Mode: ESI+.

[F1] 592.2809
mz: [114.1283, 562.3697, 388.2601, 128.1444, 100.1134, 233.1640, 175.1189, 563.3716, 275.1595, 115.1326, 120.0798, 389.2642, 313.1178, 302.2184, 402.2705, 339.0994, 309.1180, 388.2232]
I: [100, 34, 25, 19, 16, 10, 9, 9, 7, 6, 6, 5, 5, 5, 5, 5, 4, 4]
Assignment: Low-mass fragments fit 128.1444 C8H18N+, 114.1283 C7H16N+. No confident formula. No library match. Retention 4.1 min.

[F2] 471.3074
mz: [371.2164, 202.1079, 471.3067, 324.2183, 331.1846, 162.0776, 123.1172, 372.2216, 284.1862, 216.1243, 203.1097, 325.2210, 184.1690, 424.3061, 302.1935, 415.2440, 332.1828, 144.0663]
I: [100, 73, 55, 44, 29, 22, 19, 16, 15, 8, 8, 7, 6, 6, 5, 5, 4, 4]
label: ["C18H31N2O6+", "C9H16NO4+", "C24H43N2O7+ precursor", "C18H30NO4+", null, null, "C9H15+", null, "C15H26NO4+", "C10H18NO4+", null, null, "C11H22NO+", null, null, "C20H35N2O7+", null, "C6H10NO3+"]
Assignment: Best ion formula, uncertain: C24H43N2O7+. Retention 4.2 min.

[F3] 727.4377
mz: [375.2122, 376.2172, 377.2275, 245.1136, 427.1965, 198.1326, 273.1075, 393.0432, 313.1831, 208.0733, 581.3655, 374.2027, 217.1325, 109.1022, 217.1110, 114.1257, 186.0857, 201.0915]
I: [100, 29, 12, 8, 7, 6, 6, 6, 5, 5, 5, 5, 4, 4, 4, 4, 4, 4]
label: ["C29H27+", null, "C29H29+", null, null, null, null, null, null, null, "C30H54NaO9+", null, null, "C8H13+", null, null, null, "C13H13O2+"]
Assignment: Best ion formula, uncertain: C40H64NaO10+. Retention 4.5 min.

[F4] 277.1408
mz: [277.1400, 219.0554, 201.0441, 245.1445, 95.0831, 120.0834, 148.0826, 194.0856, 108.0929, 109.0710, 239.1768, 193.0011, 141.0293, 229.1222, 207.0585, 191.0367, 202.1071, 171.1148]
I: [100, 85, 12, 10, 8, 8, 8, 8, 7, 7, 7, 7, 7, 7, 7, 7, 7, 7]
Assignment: Composition C14H22NaO4+; not identified further. This ion alone may not settle the call. Retention 4.7 min.

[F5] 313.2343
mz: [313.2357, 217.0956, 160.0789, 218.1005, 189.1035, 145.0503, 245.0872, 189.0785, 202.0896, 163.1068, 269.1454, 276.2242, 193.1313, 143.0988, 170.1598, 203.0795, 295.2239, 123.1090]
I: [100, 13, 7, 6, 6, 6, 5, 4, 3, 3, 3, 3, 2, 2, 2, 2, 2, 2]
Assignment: Mass differences fit H2O to 295.2239. No confident formula. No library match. Retention 4.8 min.

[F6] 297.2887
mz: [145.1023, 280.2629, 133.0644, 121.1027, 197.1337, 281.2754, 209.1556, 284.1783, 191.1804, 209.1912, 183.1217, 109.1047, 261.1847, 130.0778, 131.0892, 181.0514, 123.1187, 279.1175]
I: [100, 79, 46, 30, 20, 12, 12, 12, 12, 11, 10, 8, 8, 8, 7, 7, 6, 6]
label: ["C11H13+", "C18H34NO+", null, null, null, null, null, null, null, "C14H25O+", null, null, null, null, null, null, null, null]
Assignment: Best ion formula, uncertain: C18H37N2O+. Retention 5.1 min.
Chance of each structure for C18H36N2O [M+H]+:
- 18-aminooctadec-9-enamide, NCCCCCCCCC=CCCCCCCCC(N)=O: 5%
- other: 95%

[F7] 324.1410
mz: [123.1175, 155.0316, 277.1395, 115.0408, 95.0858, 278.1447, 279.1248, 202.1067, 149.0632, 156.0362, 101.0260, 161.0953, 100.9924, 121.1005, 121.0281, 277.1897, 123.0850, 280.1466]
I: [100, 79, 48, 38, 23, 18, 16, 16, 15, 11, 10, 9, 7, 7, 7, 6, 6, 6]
label: ["C9H15+", "C5H8NaO4+", null, null, "C7H11+", null, null, "C9H16NO4+", null, null, null, null, null, "C9H13+", "C7H5O2+", null, null, null]
Assignment: Ion C14H23NNaO6+, likely [M+Na]+ of C14H23NO6; structure open. Retention 5.4 min.

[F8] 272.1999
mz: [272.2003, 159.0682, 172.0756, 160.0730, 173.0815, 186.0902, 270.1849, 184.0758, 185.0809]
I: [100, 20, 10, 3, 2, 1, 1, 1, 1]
label: ["C18H26NO+ precursor", "C10H9NO+•", "C11H10NO+", null, null, null, null, null, null]
Assignment: Tentatively 2-Nonylquinolin-4(1h)-One, CCCCCCCCCc1cc(=O)c2ccccc2[nH]1 (C18H25NO, [M+H]+). Retention 5.4 min.
Chance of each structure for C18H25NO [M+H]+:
- 2-Nonylquinolin-4(1h)-One, CCCCCCCCCc1cc(=O)c2ccccc2[nH]1: 65%
- 3-methyl-2-octyl-1H-quinolin-4-one, CCCCCCCCc1[nH]c2ccccc2c(=O)c1C: 4%
- other: 31%

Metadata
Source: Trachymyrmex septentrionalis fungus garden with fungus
MS platform: maXis
Study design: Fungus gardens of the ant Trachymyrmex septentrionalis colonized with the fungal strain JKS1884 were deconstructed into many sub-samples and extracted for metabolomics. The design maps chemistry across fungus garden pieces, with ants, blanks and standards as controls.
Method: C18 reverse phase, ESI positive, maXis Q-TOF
Strain: JKS1884
Material: fungus garden
Extract: dichloromethane-methanol 2:1
Title: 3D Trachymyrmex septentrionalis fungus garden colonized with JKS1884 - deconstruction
